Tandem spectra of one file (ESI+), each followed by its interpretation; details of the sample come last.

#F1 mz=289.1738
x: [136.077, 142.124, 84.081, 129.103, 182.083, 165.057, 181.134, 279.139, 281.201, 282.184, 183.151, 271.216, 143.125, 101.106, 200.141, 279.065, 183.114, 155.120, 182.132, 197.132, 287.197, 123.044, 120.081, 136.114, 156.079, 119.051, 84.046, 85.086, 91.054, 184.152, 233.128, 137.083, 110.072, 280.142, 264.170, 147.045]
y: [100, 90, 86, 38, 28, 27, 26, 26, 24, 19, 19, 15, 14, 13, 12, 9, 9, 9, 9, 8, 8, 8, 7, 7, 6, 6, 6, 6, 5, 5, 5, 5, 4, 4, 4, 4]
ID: Low-mass fragments fit 142.124 C8H16NO+, 120.081 C8H10N+, 101.106 C5H13N2+, 84.081 C5H10N+. Commonly read as 84.081 (lysine or pipecolate immonium), though other structures fit. It comes off at 1.4 min.

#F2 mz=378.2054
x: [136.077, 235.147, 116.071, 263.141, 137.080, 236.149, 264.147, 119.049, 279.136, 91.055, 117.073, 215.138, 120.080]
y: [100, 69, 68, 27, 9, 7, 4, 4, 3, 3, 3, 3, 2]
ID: Tentatively Tyr-Val-Pro, CC(C)C(NC(=O)C(N)Cc1ccc(O)cc1)C(=O)N1CCCC1C(=O)O or a related isomer (C19H27N3O5, [M+H]+). Estimated probability 0.52. It comes off at 1.4 min.
Peak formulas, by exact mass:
- 116.071: C5H10NO2+
- 136.077: C8H10NO+
- 235.147: C18H19+
Candidates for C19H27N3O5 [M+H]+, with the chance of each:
- Val-Tyr-Pro, CC(C)C(N)C(=O)NC(Cc1ccc(O)cc1)C(=O)N1CCCC1C(=O)O 0.27
- Tyr-Val-Pro, CC(C)C(NC(=O)C(N)Cc1ccc(O)cc1)C(=O)N1CCCC1C(=O)O 0.20
- other 0.53

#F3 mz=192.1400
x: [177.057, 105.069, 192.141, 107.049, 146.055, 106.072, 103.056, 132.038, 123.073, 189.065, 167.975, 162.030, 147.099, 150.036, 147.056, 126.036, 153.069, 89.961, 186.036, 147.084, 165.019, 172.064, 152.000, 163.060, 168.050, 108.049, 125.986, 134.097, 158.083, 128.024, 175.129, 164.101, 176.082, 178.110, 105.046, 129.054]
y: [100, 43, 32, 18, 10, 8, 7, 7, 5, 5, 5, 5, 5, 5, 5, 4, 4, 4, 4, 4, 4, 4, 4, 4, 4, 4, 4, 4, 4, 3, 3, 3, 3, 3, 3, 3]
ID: Composition C12H18NO+; not identified further. This scan alone may not settle the call. Some main peaks are unassigned, so the spectrum may be mixed. It comes off at 1.4 min.

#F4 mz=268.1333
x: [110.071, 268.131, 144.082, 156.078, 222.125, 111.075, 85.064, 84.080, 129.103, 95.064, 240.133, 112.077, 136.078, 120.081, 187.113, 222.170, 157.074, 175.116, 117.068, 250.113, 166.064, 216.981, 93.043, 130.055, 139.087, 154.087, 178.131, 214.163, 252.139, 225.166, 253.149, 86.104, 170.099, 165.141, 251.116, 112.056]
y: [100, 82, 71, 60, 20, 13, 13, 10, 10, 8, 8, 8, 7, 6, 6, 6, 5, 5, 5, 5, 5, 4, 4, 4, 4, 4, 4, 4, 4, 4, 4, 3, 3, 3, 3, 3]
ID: Tentative composition C17H18NO2+. Estimated probability 0.73. It comes off at 1.4 min.
Peak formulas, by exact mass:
- 84.080: C5H10N+
- 85.064: C5H9O+
- 117.068: C9H9+
- 120.081: C8H10N+
- 144.082: C10H10N+
- 166.064: C12H8N+
- 187.113: C13H15O+
- 268.131: precursor
Candidates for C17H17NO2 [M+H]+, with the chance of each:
- memotine, COc1ccc(OCC2=NCCc3ccccc32)cc1 0.33
- other 0.67

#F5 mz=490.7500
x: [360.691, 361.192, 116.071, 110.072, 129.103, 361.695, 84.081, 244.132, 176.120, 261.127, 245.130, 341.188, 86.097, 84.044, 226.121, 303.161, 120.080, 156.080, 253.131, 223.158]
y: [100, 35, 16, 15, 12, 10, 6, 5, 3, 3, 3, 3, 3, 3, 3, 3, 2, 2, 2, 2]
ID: Low-mass fragments fit 129.103 C6H13N2O+, 116.071 C5H10NO2+, 84.081 C5H10N+. It comes off at 1.4 min.

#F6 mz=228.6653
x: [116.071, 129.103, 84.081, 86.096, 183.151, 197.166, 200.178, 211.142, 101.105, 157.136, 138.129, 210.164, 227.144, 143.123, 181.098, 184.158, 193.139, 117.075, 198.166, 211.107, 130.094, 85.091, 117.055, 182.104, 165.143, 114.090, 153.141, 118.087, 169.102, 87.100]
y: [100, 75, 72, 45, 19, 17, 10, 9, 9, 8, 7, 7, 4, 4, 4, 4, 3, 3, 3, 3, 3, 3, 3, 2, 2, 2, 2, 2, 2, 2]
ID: No annotation. It comes off at 1.4 min.

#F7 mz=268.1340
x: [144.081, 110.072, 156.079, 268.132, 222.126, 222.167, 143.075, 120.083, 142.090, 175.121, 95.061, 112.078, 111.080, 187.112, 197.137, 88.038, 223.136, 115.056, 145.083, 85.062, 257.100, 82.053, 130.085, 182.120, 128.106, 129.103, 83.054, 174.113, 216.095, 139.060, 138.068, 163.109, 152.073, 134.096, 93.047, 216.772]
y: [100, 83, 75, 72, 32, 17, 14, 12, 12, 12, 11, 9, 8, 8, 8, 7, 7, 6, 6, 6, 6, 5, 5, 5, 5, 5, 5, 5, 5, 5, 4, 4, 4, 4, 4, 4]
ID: Tentative composition C17H18NO2+. This scan alone may not settle the call. Estimated probability 0.85. It comes off at 1.4 min.
Peak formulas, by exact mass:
- 88.038: C3H6NO2+
- 111.080: C7H11O+
- 130.085: C6H12NO2+
- 134.096: C9H12N+
- 144.081: C10H10N+
- 187.112: C13H15O+
- 222.126: C16H16N+
- 268.132: precursor
Candidates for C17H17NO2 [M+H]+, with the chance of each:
- memotine, COc1ccc(OCC2=NCCc3ccccc32)cc1 0.23
- other 0.77

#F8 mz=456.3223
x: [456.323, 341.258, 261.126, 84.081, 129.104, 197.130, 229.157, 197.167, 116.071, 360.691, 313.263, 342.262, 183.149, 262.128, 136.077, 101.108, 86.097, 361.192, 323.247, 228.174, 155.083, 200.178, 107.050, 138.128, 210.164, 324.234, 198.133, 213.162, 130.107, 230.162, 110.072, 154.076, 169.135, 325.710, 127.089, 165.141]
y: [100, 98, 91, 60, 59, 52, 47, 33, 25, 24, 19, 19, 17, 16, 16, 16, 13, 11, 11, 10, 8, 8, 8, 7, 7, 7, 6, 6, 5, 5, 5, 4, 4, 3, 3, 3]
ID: Low-mass fragments fit 138.128 C9H16N+, 116.071 C5H10NO2+, 101.108 C5H13N2+, 86.097 C5H12N+, 84.081 C5H10N+. Commonly read as 84.081 (lysine or pipecolate immonium), though other structures fit. It comes off at 1.5 min.

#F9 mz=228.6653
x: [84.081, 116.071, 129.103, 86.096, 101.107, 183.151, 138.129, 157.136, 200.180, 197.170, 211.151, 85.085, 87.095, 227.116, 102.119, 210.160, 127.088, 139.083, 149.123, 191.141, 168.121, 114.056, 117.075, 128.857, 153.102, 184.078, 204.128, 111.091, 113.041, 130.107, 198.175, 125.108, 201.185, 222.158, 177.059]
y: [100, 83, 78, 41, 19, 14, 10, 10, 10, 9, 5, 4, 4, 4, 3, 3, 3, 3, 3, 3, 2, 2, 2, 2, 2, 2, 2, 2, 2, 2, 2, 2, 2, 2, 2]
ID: Unknown. It comes off at 1.5 min.

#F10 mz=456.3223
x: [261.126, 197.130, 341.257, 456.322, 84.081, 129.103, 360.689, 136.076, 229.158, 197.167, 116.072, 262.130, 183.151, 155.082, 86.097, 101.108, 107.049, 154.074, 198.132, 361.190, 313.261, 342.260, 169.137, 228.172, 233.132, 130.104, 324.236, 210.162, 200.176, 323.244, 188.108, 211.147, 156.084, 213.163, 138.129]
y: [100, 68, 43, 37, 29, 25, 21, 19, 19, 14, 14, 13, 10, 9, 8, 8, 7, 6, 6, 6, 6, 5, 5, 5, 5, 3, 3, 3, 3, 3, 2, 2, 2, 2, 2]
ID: Likely formula C22H41N5O5 ([M+H]+, ion C22H42N5O5+). Estimated probability 0.80. It comes off at 1.5 min.
Peak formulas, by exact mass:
- 84.081: C5H10N+
- 86.097: C5H12N+
- 101.108: C5H13N2+
- 107.049: C7H7O+
- 116.072: C5H10NO2+
- 129.103: C6H13N2O+
- 136.076: C8H10NO+
- 155.082: C7H11N2O2+
- 197.130: C15H17+
- 229.158: C16H21O+
- 233.132: C18H17+
- 456.322: precursor

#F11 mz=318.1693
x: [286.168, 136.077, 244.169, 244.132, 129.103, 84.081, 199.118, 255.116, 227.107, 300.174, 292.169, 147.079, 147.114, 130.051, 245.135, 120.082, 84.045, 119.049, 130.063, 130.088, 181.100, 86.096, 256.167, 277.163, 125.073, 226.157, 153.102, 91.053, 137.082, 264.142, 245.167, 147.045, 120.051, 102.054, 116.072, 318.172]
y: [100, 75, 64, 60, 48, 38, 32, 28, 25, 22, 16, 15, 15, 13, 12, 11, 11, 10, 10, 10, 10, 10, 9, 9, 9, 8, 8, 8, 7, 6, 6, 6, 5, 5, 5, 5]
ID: Tentative composition C13H24N3O6+. The call may need more than this one scan. Estimated probability 0.54. It comes off at 1.5 min.
Peak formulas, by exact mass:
- 84.045: C4H6NO+
- 84.081: C5H10N+
- 86.096: C5H12N+
- 91.053: C7H7+
- 102.054: C4H8NO2+
- 116.072: C5H10NO2+
- 119.049: C8H7O+
- 129.103: C6H13N2O+
- 130.051: C5H8NO3+
- 136.077: C8H10NO+
- 147.114: C6H15N2O2+
- 153.102: C8H13N2O+
- 256.167: C12H22N3O3+
- 264.142: C11H22NO6+
Candidates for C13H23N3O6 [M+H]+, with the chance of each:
- Leu-Asp-Ala, CC(C)CC(N)C(=O)NC(CC(=O)O)C(=O)NC(C)C(=O)O 0.07
- Ile-Asp-Ala, CCC(C)C(N)C(=O)NC(CC(=O)O)C(=O)NC(C)C(=O)O 0.04
- other 0.89

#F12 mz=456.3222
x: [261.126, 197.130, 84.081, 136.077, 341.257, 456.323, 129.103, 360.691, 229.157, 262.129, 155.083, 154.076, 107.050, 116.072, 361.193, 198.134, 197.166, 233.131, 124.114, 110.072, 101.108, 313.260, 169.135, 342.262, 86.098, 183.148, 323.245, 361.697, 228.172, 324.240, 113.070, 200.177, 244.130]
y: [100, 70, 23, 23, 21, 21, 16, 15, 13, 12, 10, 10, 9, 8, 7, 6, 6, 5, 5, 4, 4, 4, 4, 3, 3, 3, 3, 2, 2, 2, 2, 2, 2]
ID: Likely formula C22H41N5O5 ([M+H]+, ion C22H42N5O5+). Estimated probability 0.80. It comes off at 1.5 min.
Peak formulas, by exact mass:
- 84.081: C5H10N+
- 101.108: C5H13N2+
- 107.050: C7H7O+
- 116.072: C5H10NO2+
- 129.103: C6H13N2O+
- 136.077: C8H10NO+
- 155.083: C7H11N2O2+
- 197.130: C15H17+
- 197.166: C11H21N2O+
- 229.157: C16H21O+
- 233.131: C18H17+

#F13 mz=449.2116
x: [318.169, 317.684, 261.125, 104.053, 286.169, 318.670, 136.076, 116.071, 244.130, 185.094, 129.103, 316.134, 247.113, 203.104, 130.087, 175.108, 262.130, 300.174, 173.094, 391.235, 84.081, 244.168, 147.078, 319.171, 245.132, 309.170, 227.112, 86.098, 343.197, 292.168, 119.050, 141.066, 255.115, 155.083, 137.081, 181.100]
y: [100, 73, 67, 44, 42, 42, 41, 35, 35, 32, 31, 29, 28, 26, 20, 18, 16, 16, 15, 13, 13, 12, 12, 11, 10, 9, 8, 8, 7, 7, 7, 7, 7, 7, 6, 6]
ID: Tentative composition C18H33N4O7S+. This scan alone may not settle the call. Estimated probability 0.65. It comes off at 1.5 min.
Peak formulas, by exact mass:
- 84.081: C5H10N+
- 104.053: C4H10NS+
- 116.071: C5H10NO2+
- 119.050: C8H7O+
- 129.103: C6H13N2O+
- 130.087: C6H12NO2+
- 136.076: C8H10NO+
- 141.066: C6H9N2O2+
- 147.078: C5H11N2O3+
- 155.083: C7H11N2O2+
- 175.108: C7H15N2O3+
- 261.125: C11H21N2O3S+
- 292.168: C12H26N3O3S+
Candidates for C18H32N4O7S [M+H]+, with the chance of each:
- CSCCC(NC(=O)C(NC(=O)C(N)C(C)O)C(C)O)C(=O)N1CCCC1C(=O)O 0.21
- other 0.79

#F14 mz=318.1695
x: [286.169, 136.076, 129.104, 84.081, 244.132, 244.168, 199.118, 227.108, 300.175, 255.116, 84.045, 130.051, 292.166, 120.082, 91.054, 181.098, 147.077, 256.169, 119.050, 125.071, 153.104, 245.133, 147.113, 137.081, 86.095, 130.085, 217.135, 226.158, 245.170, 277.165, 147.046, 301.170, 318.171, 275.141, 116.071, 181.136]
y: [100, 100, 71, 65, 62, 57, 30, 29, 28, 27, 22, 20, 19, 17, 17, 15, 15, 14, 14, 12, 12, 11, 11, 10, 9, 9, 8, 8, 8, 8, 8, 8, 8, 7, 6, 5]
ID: Losses from the precursor: C2H2O3 to 244.168. Low-mass fragments fit 129.104 C6H13N2O+, 116.071 C5H10NO2+, 86.095 C5H12N+, 84.081 C5H10N+, 84.045 C4H6NO+. Commonly read as 84.081 (lysine or pipecolate immonium), 84.045 (glutamate or glutamine fragment), though other structures fit. It comes off at 1.5 min.

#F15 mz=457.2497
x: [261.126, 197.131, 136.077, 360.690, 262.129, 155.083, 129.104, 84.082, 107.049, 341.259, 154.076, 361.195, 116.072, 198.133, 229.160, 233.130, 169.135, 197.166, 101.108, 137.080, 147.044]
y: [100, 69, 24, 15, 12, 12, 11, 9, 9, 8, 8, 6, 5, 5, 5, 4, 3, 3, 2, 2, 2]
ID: Tentatively Mabetailiamide, CC(C)C1NC(=O)C2CCCN2C(=O)C(Cc2ccc(O)cc2)NC(=O)C2CCCN2C1=O or a related isomer (C24H32N4O5, [M+H]+). Estimated probability 0.55. It comes off at 1.5 min.
Peak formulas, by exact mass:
- 84.082: C5H10N+
- 107.049: C7H7O+
- 116.072: C5H10NO2+
- 136.077: C8H10NO+
- 155.083: C7H11N2O2+
- 197.131: C15H17+
- 229.160: C16H21O+
- 261.126: C19H17O+
- 341.259: C22H33N2O+
Candidates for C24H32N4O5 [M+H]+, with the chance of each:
- Mabetailiamide, CC(C)C1NC(=O)C2CCCN2C(=O)C(Cc2ccc(O)cc2)NC(=O)C2CCCN2C1=O 0.55
- other 0.45

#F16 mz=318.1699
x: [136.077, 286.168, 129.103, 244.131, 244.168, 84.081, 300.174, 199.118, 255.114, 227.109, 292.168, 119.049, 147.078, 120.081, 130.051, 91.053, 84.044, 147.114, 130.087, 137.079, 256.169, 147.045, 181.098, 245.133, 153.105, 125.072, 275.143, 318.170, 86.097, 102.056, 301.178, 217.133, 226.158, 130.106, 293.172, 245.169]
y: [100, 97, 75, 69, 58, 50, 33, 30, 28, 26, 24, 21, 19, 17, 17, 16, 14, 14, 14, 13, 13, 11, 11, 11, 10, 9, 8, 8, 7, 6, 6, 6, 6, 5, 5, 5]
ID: Losses from the precursor: C2H2O3 to 244.168. Low-mass fragments fit 129.103 C6H13N2O+, 120.081 C8H10N+, 102.056 C4H8NO2+, 86.097 C5H12N+, 84.081 C5H10N+. Commonly read as 120.081 (phenylalanine immonium), 84.081 (lysine or pipecolate immonium), though other structures fit. It comes off at 1.5 min.

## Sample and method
Source: Enterococcus faecium
MS platform: maXis 4G
Study design: Bacterial community cultures and isolates grown from American Gut stool swabs dominated by bloom organisms (mostly E. coli) were profiled by LC-MS of supernatants. The study asks which molecules overlap between cultured blooms and stool samples.
Preparation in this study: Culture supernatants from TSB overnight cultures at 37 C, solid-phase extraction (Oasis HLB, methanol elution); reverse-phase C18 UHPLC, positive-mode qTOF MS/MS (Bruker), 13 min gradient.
Extract: solid-phase extraction, methanol eluate
Material: culture supernatant
Medium: tryptic soy broth
Data set: AMG Bloom Attack
MassIVE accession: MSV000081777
